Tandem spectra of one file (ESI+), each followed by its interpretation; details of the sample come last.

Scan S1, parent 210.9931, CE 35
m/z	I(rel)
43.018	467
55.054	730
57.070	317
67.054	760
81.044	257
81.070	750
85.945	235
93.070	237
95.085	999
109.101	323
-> No confident formula. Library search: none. Eluted at 150 s.

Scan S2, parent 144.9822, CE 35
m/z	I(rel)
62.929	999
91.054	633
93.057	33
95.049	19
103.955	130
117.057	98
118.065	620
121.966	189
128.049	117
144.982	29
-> Reads as inorganic or metal-containing ion. This scan alone may not settle the call. The spectrum may be mixed. Eluted at 150 s.

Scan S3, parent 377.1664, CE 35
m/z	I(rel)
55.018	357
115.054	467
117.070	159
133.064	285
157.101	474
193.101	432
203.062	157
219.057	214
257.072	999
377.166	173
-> Ion formula probably C24H26O2P+. Eluted at 151 s.

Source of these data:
Sample origin: Homo sapiens
Acquired on: Thermo Orbitrap Fusion Lumos Tribrid
Study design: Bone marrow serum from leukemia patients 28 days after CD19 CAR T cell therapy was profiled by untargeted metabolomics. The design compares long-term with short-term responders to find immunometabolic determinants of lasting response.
Material: bone marrow serum
Treatment: CD19 CAR T cell therapy
Clinical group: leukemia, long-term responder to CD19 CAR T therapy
Time: day 28 after CAR T infusion
Method: HILIC positive
Project: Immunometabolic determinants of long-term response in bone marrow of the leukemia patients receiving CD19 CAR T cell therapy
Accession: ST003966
